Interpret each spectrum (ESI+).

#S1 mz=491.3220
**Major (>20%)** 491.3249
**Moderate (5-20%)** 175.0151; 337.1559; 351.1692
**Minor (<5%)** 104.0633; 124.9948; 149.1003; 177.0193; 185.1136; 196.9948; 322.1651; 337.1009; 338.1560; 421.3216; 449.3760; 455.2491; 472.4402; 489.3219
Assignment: Ion C27H49NaO4P+, likely [M+Na]+ of C27H49O4P; structure open. Another ion of the same compound would help confirm this. Eluted at 9.0 min.
Annotated peaks: 196.9948 C6H7NaO4P+; 337.1559 C16H27NaO4P+; 351.1692 C17H29NaO4P+

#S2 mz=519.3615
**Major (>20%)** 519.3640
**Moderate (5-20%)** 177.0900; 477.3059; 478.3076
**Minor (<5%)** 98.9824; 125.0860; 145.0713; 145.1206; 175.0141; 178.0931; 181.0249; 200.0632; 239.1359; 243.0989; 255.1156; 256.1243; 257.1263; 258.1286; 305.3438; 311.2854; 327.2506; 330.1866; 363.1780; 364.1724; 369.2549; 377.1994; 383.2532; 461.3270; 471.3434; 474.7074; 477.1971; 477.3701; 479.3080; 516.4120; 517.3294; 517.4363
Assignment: Best ion formula, uncertain: C29H52NaO6+. Another ion of the same compound would help confirm this. Eluted at 9.1 min.

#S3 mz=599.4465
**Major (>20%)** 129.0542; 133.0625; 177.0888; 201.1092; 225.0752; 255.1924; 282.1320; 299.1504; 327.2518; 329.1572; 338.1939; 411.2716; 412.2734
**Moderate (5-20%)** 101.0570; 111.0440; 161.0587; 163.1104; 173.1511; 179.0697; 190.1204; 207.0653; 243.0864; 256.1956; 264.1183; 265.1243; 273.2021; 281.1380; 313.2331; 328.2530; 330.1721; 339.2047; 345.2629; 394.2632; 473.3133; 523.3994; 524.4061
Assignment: Ion C34H63O8+, likely [M+H]+ of C34H62O8; structure open. Likely class: Fatty Acyls. Eluted at 9.0 min.
Annotated peaks: 111.0440 C6H7O2+; 129.0542 C6H9O3+; 133.0625 C9H9O+; 161.0587 C10H9O2+; 163.1104 C11H15O+; 173.1511 C10H21O2+; 177.0888 C11H13O2+; 179.0697 C10H11O3+; 201.1092 C10H17O4+; 207.0653 C11H11O4+; 225.0752 C11H13O5+; 243.0864 C11H15O6+; 255.1924 C15H27O3+; 265.1243 C11H21O7+; 273.2021 C15H29O4+; 281.1380 C15H21O5+; 299.1504 C15H23O6+; 313.2331 C18H33O4+; 327.2518 C19H35O4+; 329.1572 C16H25O7+; 345.2629 C19H37O5+; 411.2716 C23H39O6+; 473.3133 C25H45O8+; 523.3994 C31H55O6+ loss of C3H8O2

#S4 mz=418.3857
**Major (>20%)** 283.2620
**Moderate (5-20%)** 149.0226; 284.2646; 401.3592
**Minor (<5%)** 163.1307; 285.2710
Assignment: The ion is C24H52NO4+. Much of the strong signal is not assigned to this ion. Eluted at 9.1 min.

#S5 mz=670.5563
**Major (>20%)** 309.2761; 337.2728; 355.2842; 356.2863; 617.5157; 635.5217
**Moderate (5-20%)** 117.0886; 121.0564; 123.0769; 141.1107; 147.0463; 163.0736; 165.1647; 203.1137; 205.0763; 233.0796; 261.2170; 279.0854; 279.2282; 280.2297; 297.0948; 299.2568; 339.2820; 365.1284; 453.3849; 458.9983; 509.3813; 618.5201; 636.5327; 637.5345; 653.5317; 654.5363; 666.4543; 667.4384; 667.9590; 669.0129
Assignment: Best ion formula, uncertain: C39H76NO7+. Eluted at 9.5 min.
Annotated peaks: 117.0886 C6H13O2+; 163.0736 C10H11O2+; 165.1647 C12H21+; 233.0796 C13H13O4+; 261.2170 C18H29O+; 279.2282 C18H31O2+; 299.2568 C18H35O3+; 309.2761 C20H37O2+; 337.2728 C21H37O3+; 355.2842 C21H39O4+; 617.5157 C39H69O5+ loss of 2 H2O + NH3; 635.5217 C39H71O6+ loss of H2O + NH3; 653.5317 C39H73O7+ loss of NH3

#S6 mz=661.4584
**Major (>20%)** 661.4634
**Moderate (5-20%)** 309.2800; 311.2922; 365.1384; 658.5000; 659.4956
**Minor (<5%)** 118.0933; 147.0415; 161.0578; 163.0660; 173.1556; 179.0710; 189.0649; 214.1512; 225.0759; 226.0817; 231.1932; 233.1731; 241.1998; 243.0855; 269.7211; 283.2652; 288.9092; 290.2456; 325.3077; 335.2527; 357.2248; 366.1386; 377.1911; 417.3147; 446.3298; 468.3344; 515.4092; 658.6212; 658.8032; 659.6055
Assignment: Best ion formula, uncertain: C37H66NaO8+. Another ion of the same compound would help confirm this. Eluted at 9.8 min.

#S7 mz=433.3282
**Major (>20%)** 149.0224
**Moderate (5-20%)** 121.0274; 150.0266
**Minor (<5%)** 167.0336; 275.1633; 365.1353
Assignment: Best ion formula, uncertain: C27H45O4+. Eluted at 9.4 min.
Annotated peaks: 121.0274 C7H5O2+; 149.0224 C8H5O3+; 275.1633 C17H23O3+

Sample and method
Source: Homo sapiens
Acquired on: maXis
Preparation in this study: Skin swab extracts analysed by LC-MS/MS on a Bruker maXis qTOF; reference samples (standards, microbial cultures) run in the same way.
This injection: material: skin swab
Study: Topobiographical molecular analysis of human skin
